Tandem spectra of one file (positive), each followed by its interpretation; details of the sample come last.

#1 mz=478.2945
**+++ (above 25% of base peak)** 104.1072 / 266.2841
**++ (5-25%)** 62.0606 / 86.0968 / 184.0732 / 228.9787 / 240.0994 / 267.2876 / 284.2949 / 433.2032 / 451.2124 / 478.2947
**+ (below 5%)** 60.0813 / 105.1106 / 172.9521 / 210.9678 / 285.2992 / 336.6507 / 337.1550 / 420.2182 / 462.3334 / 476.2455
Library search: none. Ranked ion formulas (unconfirmed): C30H40NO4+ (54% of fragment height). By mass alone: 104.1072 C5H14NO+, 86.0968 C5H12N+, 62.0606 C2H8NO+. Often a marker: 104.1072 (choline); isomers are possible. Retention time: 23.1 min.

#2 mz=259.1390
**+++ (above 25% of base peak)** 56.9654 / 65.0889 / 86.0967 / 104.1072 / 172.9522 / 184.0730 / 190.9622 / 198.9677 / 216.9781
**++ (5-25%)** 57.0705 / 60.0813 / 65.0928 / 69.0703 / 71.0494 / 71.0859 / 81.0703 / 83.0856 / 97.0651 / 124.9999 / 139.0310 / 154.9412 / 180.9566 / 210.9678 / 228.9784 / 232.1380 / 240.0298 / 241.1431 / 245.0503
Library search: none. No formula scored well. By mass alone: 104.1072 C5H14NO+, 86.0967 C5H12N+, 60.0813 C3H10N+, 57.0705 C4H9+. Often a marker: 104.1072 (choline); isomers are possible. Retention time: 23.1 min.

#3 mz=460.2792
**+++ (above 25% of base peak)** 176.9922 [C3H7NaO5P+] / 417.2372 [C19H39NaO6P+]
**++ (5-25%)** 145.9977 [C2H6NNaO3P+] / 399.2269 [C19H37NaO5P+] / 418.2405 / 460.2792 [precursor]
**+ (below 5%)** 120.9662 / 195.0029 [C3H9NaO6P+] / 337.2714
Tentatively the lipid LPE O-16:1 (C21H44NO6P, [M+Na]+). Retention time: 23.1 min.

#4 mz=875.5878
**+++ (above 25% of base peak)** 266.2839 [C18H36N+] / 284.2945 [C18H38NO+] / 420.2868 [C21H43NO5P+] / 438.2974 [C21H45NO6P+]
**++ (5-25%)** 155.0102 [C3H8O5P+] / 364.2607 [C18H39NO4P+] / 439.3008
**+ (below 5%)** 142.0264 / 198.0524 / 267.2873 / 285.2981 / 395.2555 / 421.2912
Tentative composition C42H89N2O12P2+. Retention time: 23.1 min.

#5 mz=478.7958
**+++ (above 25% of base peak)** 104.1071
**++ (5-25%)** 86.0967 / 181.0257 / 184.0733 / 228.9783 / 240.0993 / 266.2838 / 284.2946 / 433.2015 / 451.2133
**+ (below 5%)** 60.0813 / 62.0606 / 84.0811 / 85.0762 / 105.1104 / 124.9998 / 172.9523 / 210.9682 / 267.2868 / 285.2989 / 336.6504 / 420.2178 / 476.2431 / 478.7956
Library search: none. No formula scored well. By mass alone: 104.1071 C5H14NO+, 86.0967 C5H12N+. Often a marker: 104.1071 (choline); isomers are possible. Retention time: 23.1 min.

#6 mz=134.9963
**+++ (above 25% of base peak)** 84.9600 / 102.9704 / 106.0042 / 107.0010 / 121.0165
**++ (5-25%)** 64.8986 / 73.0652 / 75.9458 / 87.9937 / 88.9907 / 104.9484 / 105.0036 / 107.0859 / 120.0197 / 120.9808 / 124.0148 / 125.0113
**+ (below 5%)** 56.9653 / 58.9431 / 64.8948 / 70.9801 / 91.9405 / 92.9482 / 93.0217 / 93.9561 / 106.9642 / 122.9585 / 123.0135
Probably not a sample metabolite as such: calcium adduct ion, CaC2H7O4+. Retention time: 23.1 min.

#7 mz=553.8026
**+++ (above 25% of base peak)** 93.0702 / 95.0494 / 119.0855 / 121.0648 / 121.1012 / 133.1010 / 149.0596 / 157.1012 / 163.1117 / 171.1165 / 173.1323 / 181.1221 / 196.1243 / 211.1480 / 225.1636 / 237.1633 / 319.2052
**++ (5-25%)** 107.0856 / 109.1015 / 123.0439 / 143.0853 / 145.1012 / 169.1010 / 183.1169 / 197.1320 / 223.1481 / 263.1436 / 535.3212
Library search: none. No formula scored well. By mass alone: 173.1323 C13H17+, 171.1165 C13H15+, 169.1010 C13H13+, 163.1117 C11H15O+, 157.1012 C12H13+, 145.1012 C11H13+, 143.0853 C11H11+, 133.1010 C10H13+, 123.0439 C7H7O2+, 121.1012 C9H13+, 121.0648 C8H9O+, 119.0855 C9H11+, 109.1015 C8H13+, 107.0856 C8H11+, 95.0494 C6H7O+, 93.0702 C7H9+. Retention time: 23.1 min.

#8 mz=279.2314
**+++ (above 25% of base peak)** 65.0845 / 67.0547 [C5H7+] / 81.0703 [C6H9+] / 95.0858 [C7H11+] / 109.1015 [C8H13+] / 123.1168 [C9H15+] / 149.0234 / 279.2313 [precursor]
**++ (5-25%)** 57.0704 [C4H9+] / 69.0704 [C5H9+] / 83.0857 [C6H11+] / 93.0700 [C7H9+] / 97.1015 [C7H13+] / 107.0858 [C8H11+] / 121.1017 [C9H13+] / 135.1167 [C10H15+] / 137.1326 [C10H17+] / 149.0964 [C10H13O+] / 151.1483 [C11H19+] / 163.1115 [C11H15O+] / 167.1069 [C10H15O2+] / 173.1325 / 177.1273 [C12H17O+] / 181.1225 [C11H17O2+] / 195.1380 [C12H19O2+] / 209.1536 [C13H21O2+] / 243.2109 [C18H27+] / 261.2207 [C18H29O+]
Tentatively the lipid FA 18:2;O (C18H32O3, [M+H-H2O]+). Retention time: 23.1 min.

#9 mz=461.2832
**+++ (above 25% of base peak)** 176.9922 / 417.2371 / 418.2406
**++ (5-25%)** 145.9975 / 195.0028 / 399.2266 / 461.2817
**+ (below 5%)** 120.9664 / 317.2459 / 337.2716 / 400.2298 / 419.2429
Likely the lipid LPE O-16:1 (C21H44NO6P, [M+Na]+). What was isolated is the M+1 isotope of that ion. Retention time: 23.1 min.

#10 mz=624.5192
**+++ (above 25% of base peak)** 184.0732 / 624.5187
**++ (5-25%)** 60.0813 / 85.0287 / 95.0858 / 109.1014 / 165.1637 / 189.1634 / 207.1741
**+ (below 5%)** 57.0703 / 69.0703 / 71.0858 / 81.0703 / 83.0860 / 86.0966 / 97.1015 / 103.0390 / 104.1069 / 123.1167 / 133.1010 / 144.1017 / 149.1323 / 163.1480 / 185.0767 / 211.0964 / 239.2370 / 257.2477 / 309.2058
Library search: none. No formula scored well. By mass alone: 165.1637 C12H21+, 109.1014 C8H13+, 95.0858 C7H11+, 85.0287 C4H5O2+, 81.0703 C6H9+, 69.0703 C5H9+, 60.0813 C3H10N+. Often a marker: 85.0287 (the acylcarnitine marker); isomers are possible. Retention time: 23.1 min.

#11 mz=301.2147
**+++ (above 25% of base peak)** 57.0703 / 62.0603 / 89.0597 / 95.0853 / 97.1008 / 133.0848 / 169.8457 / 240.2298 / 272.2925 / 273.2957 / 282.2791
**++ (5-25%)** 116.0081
The ion is C18H30NaO2+. This ion alone may not settle the call. Retention time: 23.1 min.

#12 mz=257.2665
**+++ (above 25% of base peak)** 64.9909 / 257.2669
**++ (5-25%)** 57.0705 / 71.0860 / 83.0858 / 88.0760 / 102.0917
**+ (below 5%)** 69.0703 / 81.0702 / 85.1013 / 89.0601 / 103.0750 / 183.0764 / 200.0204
Tentative composition C16H34NO+. What was isolated is the M+1 isotope of that ion. Retention time: 23.1 min.

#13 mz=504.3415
**+++ (above 25% of base peak)** 104.1072 [C5H14NO+] / 445.2687 [C21H43NaO6P+] / 504.3422 [precursor]
**++ (5-25%)** 86.0968 [C5H12N+] / 446.2722
**+ (below 5%)** 56.0382 / 146.9818 [C2H5NaO4P+]
Tentatively the lipid LPC O-16:0 (C24H52NO6P, [M+Na]+). Retention time: 23.1 min.

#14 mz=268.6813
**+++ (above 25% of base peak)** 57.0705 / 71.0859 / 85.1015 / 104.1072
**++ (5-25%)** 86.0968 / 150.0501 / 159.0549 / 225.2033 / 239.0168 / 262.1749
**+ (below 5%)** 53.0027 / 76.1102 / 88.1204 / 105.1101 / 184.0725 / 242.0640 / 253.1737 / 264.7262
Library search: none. No formula scored well. By mass alone: 57.0705 C4H9+. Retention time: 23.2 min.

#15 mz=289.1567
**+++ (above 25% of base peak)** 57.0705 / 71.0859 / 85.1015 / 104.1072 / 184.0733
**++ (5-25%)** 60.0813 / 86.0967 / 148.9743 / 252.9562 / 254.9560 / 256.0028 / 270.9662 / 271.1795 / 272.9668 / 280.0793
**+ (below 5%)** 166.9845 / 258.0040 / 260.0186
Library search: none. No formula scored well. By mass alone: 104.1072 C5H14NO+, 86.0967 C5H12N+, 85.1015 C6H13+, 71.0859 C5H11+, 60.0813 C3H10N+, 57.0705 C4H9+. Often a marker: 104.1072 (choline); isomers are possible. Retention time: 23.2 min.

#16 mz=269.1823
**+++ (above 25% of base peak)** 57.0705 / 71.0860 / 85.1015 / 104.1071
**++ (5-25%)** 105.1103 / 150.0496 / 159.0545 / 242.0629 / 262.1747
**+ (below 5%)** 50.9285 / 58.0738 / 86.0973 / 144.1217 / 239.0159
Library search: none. No formula scored well. By mass alone: 104.1071 C5H14NO+, 85.1015 C6H13+, 71.0860 C5H11+, 57.0705 C4H9+. Often a marker: 104.1071 (choline); isomers are possible. Retention time: 23.2 min.

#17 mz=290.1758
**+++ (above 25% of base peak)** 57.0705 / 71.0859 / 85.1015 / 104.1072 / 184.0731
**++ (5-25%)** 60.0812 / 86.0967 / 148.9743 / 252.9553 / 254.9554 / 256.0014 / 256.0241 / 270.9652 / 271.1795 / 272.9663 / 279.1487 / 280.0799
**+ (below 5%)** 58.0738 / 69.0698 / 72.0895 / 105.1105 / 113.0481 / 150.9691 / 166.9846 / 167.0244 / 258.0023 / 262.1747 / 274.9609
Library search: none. Ranked ion formulas (unconfirmed): C17H24NO3+ (48% of fragment height). By mass alone: 104.1072 C5H14NO+, 86.0967 C5H12N+, 85.1015 C6H13+, 71.0859 C5H11+, 60.0812 C3H10N+, 57.0705 C4H9+. Often a marker: 104.1072 (choline); isomers are possible. Retention time: 23.2 min.

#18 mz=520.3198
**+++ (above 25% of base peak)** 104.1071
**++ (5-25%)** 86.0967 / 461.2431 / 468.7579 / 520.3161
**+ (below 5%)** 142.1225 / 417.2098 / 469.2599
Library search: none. Ranked ion formulas (unconfirmed): C36H42NO2+ (54% of fragment height). By mass alone: 104.1071 C5H14NO+, 86.0967 C5H12N+. Often a marker: 104.1071 (choline); isomers are possible. Retention time: 23.2 min.

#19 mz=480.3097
**+++ (above 25% of base peak)** 104.1072 [C5H14NO+]
**++ (5-25%)** 86.0968 [C5H12N+] / 184.0735 [C5H15NO4P+] / 266.2841 [C18H36N+] / 337.6584 / 435.2186 / 449.7841 / 453.2290 / 458.7890
**+ (below 5%)** 60.0814 / 62.0607 [C2H8NO+] / 71.0858 / 105.1102 / 228.9771 / 267.2861 / 284.2949 [C18H38NO+] / 338.1616 / 450.2858 / 459.2925 / 464.3513
Ion C23H47NO7P+, likely [M+H]+ of C23H46NO7P; structure open. This scan alone may not settle the call. Retention time: 23.2 min.

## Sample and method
Organism or sample type: Pavona decussata
MS platform: ThermoTM Q-ExactiveTM mass spectrometer
Preparation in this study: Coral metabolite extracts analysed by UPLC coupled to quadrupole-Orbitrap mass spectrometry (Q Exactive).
Run details: material: coral
Study: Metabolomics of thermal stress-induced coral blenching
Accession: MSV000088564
